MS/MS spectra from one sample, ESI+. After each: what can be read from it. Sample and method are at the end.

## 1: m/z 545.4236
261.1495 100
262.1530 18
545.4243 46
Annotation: C32H58NaO5+; most likely C32H58O5 as [M+Na]+. No structure assigned. Estimated probability 0.88. Retention 583 s.
Chance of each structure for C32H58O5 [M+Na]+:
0.04 CCCCCCCCCCCCCCCCCC(=O)OC1CCC(C)C23OC(C)C(CC(O)C12C)C3O (in silico)
0.03 CCCCCCCCCCCCCCCCCC(=O)OC1CCC(O)C2CC(=O)OC(C)CCCCC12 (in silico)
0.03 CCCCCCCCCCCCCCCCCOC1OC2OC3(C)CCC4C(C)CCC(C1C)C24OO3 (in silico)
0.90 none of these

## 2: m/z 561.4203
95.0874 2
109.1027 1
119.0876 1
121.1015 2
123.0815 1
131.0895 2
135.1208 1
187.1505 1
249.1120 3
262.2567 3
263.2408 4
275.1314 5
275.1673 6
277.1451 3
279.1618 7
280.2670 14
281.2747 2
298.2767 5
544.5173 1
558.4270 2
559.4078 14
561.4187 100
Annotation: By mass alone: 109.1027 C8H13+, 95.0874 C7H11+. No formula scored well. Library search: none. Retention 588 s.

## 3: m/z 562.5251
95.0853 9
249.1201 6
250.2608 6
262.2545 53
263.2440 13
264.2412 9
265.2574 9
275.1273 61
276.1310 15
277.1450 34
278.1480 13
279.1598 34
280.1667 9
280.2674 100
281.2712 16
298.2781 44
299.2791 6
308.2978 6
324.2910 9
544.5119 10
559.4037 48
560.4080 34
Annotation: Likely the lipid Cer 36:3;O2 (C36H67NO3, [M+H]+). Retention 590 s.

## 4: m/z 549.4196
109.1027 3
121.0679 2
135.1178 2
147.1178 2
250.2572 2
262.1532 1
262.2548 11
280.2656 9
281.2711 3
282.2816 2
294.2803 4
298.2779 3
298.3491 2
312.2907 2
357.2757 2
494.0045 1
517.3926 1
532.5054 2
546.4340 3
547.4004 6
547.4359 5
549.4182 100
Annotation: Neutral losses: CH4O to 517.3926. By mass alone: 109.1027 C8H13+. No formula scored well. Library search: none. Retention 594 s.

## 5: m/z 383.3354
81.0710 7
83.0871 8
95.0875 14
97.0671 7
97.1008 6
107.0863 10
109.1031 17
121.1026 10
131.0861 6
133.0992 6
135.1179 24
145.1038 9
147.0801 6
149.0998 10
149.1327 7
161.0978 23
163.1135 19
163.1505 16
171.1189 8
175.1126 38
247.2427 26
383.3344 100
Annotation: Tentatively CC(C)CCCC(C)C1CCC2C3=CC=C4CC(=O)CCC4(C)C3CCC21C (C27H42O, [M+H]+). Estimated probability 0.64. Retention 599 s.
Chance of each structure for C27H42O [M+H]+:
0.64 CC(C)CCCC(C)C1CCC2C3=CC=C4CC(=O)CCC4(C)C3CCC21C
0.10 3,5-cholestadien-7-one, CC(C)CCCC(C)C1CCC2C3C(=O)C=C4C=CCCC4(C)C3CCC12C
0.26 none of these
Peak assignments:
81.0710 C6H9+
83.0871 C6H11+
95.0875 C7H11+
97.0671 C6H9O+
97.1008 C7H13+
107.0863 C8H11+
109.1031 C8H13+
121.1026 C9H13+
131.0861 C10H11+
135.1179 C10H15+
145.1038 C11H13+
147.0801 C10H11O+
149.1327 C11H17+
161.0978 C11H13O+
163.1135 C11H15O+
163.1505 C12H19+
171.1189 C13H15+
175.1126 C12H15O+
247.2427 C18H31+ loss of C9H12O
383.3344 precursor

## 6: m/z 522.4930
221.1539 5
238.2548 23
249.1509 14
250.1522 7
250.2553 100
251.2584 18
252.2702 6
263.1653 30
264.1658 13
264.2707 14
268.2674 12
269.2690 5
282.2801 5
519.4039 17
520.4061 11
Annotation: Tentatively the lipid Cer 33:2;O2 (C33H63NO3, [M+H]+). Estimated probability 0.55. Retention 606 s.
Peak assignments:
221.1539 C14H21O2+
238.2548 C16H32N+
250.2553 C17H32N+
252.2702 C17H34N+
264.2707 C18H34N+
268.2674 C17H34NO+
282.2801 C18H36NO+

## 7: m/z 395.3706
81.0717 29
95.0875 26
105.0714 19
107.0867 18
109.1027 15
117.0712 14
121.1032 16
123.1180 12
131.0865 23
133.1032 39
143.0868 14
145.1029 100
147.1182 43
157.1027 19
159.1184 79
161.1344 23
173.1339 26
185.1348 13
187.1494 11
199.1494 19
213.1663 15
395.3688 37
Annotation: C29H47+; most likely C29H50O2 as [M+H-2H2O]+. No structure assigned. Estimated probability 0.90. Retention 609 s.
Peak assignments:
81.0717 C6H9+
95.0875 C7H11+
105.0714 C8H9+
107.0867 C8H11+
109.1027 C8H13+
117.0712 C9H9+
121.1032 C9H13+
123.1180 C9H15+
131.0865 C10H11+
133.1032 C10H13+
143.0868 C11H11+
145.1029 C11H13+
147.1182 C11H15+
157.1027 C12H13+
159.1184 C12H15+
161.1344 C12H17+
173.1339 C13H17+
185.1348 C14H17+
187.1494 C14H19+
199.1494 C15H19+ loss of C14H28
213.1663 C16H21+ loss of C13H26
395.3688 precursor

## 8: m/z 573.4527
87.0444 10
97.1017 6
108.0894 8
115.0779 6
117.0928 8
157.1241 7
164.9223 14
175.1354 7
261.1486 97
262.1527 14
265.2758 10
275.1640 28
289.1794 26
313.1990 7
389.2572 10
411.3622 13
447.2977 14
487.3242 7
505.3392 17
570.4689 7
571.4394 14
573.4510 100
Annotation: By mass alone: 115.0779 C6H11O2+, 97.1017 C7H13+, 87.0444 C4H7O2+. No formula scored well. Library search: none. Retention 616 s.

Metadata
Source: Homo sapiens
Instrument: maXis
Run details: material: rectal swab; treatment: before probiotic supplement; clinical group: pregnant; method: C18 RP-UHPLC, positive, Bruker maXis Impact
Title: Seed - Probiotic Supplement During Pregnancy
